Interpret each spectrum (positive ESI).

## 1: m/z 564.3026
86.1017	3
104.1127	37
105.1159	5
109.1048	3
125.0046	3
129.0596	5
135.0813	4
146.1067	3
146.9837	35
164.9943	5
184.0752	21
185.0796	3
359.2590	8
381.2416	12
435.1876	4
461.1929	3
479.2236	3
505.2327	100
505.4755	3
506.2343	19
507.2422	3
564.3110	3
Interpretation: Tentatively the lipid LPC 20:5 (C28H48NO7P, [M+Na]+). A better scan would help confirm this. Elutes at 369 s.
Fragment ions: 146.9837 C4H4O4P+; 505.2327 C25H39NaO7P+; 564.3110 C28H48NNaO7P+ precursor

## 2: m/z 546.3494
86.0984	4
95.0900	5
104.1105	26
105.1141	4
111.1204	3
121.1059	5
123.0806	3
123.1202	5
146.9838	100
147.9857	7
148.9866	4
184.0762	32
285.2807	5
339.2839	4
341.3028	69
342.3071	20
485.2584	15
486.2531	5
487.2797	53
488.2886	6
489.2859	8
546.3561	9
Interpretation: Probably LPC 18:0, C26H54NO7P, as [M+Na]+. Elutes at 428 s.
Fragment ions: 146.9838 C4H4O4P+; 285.2807 C18H37O2+; 487.2797 C23H45NaO7P+; 546.3561 C26H54NNaO7P+ precursor

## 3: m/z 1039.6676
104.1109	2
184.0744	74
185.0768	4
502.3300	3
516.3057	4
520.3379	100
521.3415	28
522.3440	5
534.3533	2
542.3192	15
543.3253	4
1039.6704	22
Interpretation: Tentative composition C52H101N2O14P2+. Some main peaks are unassigned, so the spectrum may be mixed. Elutes at 377 s.

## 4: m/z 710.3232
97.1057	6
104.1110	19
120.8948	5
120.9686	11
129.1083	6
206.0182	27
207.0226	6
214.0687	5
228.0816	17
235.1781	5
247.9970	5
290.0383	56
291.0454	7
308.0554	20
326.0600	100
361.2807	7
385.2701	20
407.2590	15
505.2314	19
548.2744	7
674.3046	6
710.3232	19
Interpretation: Tentative composition C33H54NNaO12P+. This ion alone may not settle the call. Elutes at 369 s.
Fragment ions: 120.9686 C2H2O4P+; 206.0182 C4H10NNaO5P+; 214.0687 C7H13NNaO5+; 228.0816 C17H10N+; 548.2744 C27H44NNaO7P+; 710.3232 C33H54NNaO12P+ precursor

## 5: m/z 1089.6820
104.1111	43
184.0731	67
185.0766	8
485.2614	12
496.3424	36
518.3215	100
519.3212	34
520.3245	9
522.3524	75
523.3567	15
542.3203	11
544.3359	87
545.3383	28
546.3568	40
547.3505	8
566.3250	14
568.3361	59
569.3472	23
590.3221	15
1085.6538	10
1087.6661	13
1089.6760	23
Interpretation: Tentative composition C54H104N2NaO14P2+. This ion alone may not settle the call. Some main peaks are unassigned, so the spectrum may be mixed. Elutes at 399 s.

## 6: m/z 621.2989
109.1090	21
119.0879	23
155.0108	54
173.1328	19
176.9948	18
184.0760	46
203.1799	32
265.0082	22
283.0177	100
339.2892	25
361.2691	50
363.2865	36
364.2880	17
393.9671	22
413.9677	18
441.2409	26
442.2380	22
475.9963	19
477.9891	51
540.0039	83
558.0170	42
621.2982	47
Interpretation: Precursor loses C6H12O6 to 441.2409. Fragments with one fitting formula: 173.1328 C13H17+. No formula scored well. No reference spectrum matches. Elutes at 420 s.

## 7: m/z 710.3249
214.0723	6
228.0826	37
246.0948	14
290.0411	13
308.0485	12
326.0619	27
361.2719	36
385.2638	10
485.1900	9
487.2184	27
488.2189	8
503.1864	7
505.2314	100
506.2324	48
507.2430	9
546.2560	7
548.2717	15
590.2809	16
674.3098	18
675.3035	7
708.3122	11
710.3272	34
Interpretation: Tentative composition C33H54NNaO12P+. Elutes at 374 s.
Structure candidates for C33H54NO12P [M+Na]+, most likely first: CCC=CCC=CCC=CCC=CCC=CCC=CCCC(=O)OCC(O)COP(=O)(O)OCCNCC1(O)OCC(O)C(O)C1O, p=0.47; CCC=CCC=CCC=CCC=CCC=CCC=CCCC(=O)OC(CO)COP(=O)(O)OCCNCC1(O)OCC(O)C(O)C1O, p=0.05; other, p=0.48
Fragment ions: 214.0723 C9H12NO5+; 228.0826 C17H10N+; 246.0948 C8H17NNaO6+; 485.1900 C21H35NaO9P+; 710.3272 C33H54NNaO12P+ precursor

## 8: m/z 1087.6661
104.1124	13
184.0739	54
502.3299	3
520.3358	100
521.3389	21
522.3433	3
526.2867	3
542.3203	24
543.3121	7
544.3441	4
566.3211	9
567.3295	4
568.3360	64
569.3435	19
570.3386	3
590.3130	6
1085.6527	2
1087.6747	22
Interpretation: Ion formula C56H101N2O14P2+; adduct and structure open. A better scan would help confirm this. Some main peaks are unassigned, so the spectrum may be mixed. Elutes at 382 s.

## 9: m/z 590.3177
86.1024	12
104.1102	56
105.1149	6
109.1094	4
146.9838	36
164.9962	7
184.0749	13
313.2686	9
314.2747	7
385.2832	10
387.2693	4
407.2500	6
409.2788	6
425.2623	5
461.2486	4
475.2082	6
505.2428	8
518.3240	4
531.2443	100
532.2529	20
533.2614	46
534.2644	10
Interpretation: Ion formula C30H50NNaO7P+; adduct and structure open. Elutes at 394 s.

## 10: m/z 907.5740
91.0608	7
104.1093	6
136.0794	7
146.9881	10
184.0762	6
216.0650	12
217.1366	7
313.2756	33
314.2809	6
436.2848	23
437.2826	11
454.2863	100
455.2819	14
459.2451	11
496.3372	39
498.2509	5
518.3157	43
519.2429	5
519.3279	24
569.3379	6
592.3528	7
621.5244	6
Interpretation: Tentative composition C42H89N2O14P2+. A better scan would help confirm this. Elutes at 394 s.

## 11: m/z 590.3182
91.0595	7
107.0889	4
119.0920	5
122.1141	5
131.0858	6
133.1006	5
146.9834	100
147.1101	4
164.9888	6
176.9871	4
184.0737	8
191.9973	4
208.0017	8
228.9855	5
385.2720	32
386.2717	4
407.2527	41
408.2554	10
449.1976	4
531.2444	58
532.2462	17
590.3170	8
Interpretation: Tentatively the lipid LPC 22:6 (C30H50NO7P, [M+Na]+). Elutes at 381 s.
Fragment ions: 131.0858 C10H11+; 133.1006 C10H13+; 146.9834 C4H4O4P+; 590.3170 C30H50NNaO7P+ precursor

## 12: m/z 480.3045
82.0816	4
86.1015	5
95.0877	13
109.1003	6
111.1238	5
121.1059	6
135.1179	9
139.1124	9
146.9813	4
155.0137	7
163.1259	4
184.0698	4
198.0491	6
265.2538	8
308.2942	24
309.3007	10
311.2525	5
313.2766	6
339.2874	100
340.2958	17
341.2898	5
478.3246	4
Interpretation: C23H47NO7P+; most likely C23H46NO7P as [M+H]+. No structure assigned. Class: Glycerophospholipids. A better scan would help confirm this. Elutes at 399 s.
Fragment ions: 109.1003 C8H13+; 135.1179 C10H15+; 139.1124 C9H15O+; 265.2538 C18H33O+; 308.2942 C20H38NO+; 339.2874 C21H39O3+

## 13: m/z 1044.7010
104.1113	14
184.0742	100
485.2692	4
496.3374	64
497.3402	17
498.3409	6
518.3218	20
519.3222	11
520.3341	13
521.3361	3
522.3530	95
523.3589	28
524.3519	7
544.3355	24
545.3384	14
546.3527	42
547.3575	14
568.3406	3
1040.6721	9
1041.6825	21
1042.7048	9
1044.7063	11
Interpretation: Tentative composition C52H105N2O14P2+. What was isolated is the M+1 isotope of that ion. Elutes at 399 s.

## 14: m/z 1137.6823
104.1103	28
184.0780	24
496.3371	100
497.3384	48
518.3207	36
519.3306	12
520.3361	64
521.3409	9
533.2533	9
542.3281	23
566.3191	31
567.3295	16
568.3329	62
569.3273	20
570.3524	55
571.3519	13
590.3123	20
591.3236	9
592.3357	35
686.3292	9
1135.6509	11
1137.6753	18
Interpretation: Tentative composition C60H101N2O14P2+. What was isolated is the M+2 isotope of that ion. Elutes at 393 s.

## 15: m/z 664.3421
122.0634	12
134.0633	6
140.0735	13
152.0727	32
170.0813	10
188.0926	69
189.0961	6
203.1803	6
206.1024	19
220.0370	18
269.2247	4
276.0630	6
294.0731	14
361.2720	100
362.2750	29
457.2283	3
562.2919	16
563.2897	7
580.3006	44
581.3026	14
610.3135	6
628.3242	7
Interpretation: C31H55NO12P+; most likely C31H54NO12P as [M+H]+. No structure assigned. Elutes at 371 s.
Structure candidates for C31H54NO12P [M+H]+, most likely first: CCCCCC=CCC=CCC=CCC=CCCCC(=O)OC(CO)COP(=O)(O)OCCNCC1(O)OCC(O)C(O)C1O (in silico), p=0.13; CCCCCC=CCC=CCC=CCC=CCCCC(=O)OCC(O)COP(=O)(O)OCCNCC1(O)OCC(O)C(O)C1O (in silico), p=0.06; other, p=0.81
Fragment ions: 170.0813 C8H12NO3+; 188.0926 C8H14NO4+; 203.1803 C15H23+; 206.1024 C8H16NO5+; 220.0370 C7H11NO5P+; 276.0630 C10H15NO6P+; 294.0731 C10H17NO7P+; 361.2720 C23H37O3+; 562.2919 C30H45NO7P+; 610.3135 C31H49NO9P+; 628.3242 C31H51NO10P+

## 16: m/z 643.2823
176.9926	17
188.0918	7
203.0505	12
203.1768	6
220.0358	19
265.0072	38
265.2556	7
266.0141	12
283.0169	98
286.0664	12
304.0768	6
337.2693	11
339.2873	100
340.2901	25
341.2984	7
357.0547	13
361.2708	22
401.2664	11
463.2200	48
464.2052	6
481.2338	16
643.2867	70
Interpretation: Probably LPI 20:4, C29H49O12P, as [M+Na]+. Elutes at 387 s.
Fragment ions: 176.9926 C3H7NaO5P+; 337.2693 C19H38NaO3+; 357.0547 C9H19NaO11P+; 361.2708 C21H38NaO3+; 481.2338 C23H39NaO7P+; 643.2867 C29H49NaO12P+ precursor

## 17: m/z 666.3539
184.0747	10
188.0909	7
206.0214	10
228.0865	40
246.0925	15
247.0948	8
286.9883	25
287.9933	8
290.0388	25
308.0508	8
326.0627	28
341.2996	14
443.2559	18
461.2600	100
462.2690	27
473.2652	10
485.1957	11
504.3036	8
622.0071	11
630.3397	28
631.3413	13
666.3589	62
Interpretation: C29H58NNaO12P+; most likely C29H58NO12P as [M+Na]+. No structure assigned. Class: Glycerophospholipids. Elutes at 415 s.
Structure candidates for C29H58NO12P [M+Na]+, most likely first: CCCCCCCCCCCCCCCCCC(=O)OCC(O)COP(=O)(O)OCCNCC1(O)OCC(O)C(O)C1O, p=0.11; CCCCCCCCCCCCCCCCCC(=O)OCC(O)COP(=O)(O)OCCNC1OC(CO)C(O)C(O)C1O (in silico), p=0.05; CCCCCCCCCCCCCCCCCC(=O)OC(CO)COP(=O)(O)OCCNCC1(O)OCC(O)C(O)C1O, p=0.04; other, p=0.80
Fragment ions: 228.0865 C10H14NO5+; 246.0925 C17H12NO+; 443.2559 C21H41NaO6P+; 473.2652 C22H43NaO7P+; 666.3589 C29H58NNaO12P+ precursor

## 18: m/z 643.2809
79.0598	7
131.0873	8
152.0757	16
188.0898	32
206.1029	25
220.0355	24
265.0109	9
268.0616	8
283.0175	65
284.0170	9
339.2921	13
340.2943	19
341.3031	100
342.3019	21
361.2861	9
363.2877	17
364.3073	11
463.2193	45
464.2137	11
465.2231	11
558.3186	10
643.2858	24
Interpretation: Tentatively the lipid LPI 20:4 (C29H49O12P, [M+Na]+). A better scan would help confirm this. Elutes at 412 s.
Fragment ions: 339.2921 C21H39O3+; 341.3031 C21H41O3+; 643.2858 C29H49NaO12P+ precursor

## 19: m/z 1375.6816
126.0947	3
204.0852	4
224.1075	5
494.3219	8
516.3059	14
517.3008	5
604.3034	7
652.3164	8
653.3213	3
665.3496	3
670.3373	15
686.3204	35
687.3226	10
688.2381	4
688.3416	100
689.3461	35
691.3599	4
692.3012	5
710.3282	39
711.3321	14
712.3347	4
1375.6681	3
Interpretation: Tentative composition C66H109N2O24P2+. This ion alone may not settle the call. Some main peaks are unassigned, so the spectrum may be mixed. Elutes at 374 s.

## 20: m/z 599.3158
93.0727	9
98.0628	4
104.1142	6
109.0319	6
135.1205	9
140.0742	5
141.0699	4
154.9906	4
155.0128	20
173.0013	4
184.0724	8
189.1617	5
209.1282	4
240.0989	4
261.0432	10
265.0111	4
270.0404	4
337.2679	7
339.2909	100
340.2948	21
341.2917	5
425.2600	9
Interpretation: Probably LPI 18:1, C27H51O12P, as [M+H]+. Elutes at 411 s.
Fragment ions: 141.0699 C11H9+; 265.0111 C8H10O8P+; 339.2909 C21H39O3+

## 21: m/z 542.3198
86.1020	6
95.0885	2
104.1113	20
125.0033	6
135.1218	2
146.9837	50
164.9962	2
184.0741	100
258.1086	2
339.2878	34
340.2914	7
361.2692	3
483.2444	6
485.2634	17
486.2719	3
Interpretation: Probably LPC 20:5, C28H48NO7P, as [M+H]+. A better scan would help confirm this. Elutes at 399 s.
Fragment ions: 146.9837 C4H4O4P+; 339.2878 C21H39O3+; 485.2634 C25H42O7P+

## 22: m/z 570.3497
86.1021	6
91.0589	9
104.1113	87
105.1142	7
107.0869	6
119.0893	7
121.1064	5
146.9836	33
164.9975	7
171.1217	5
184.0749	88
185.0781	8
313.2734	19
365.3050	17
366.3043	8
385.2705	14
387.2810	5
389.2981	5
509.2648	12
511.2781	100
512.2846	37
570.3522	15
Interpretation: Tentatively the lipid LPC 20:2 (C28H54NO7P, [M+Na]+). Elutes at 414 s.
Fragment ions: 107.0869 C8H11+; 146.9836 C4H4O4P+; 313.2734 C19H37O3+; 511.2781 C25H45NaO7P+; 570.3522 C28H54NNaO7P+ precursor

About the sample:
Organism: Mus musculus
MS platform: maXis 4G
Study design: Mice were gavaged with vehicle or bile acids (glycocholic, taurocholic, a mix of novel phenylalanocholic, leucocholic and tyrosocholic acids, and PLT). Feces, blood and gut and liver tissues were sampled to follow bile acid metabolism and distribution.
Treatment: glycocholic acid gavage
Extract: methanol-water (7:3)
Material: liver
Project: Bile acids gavage experiment
Keywords: bile acids, mice
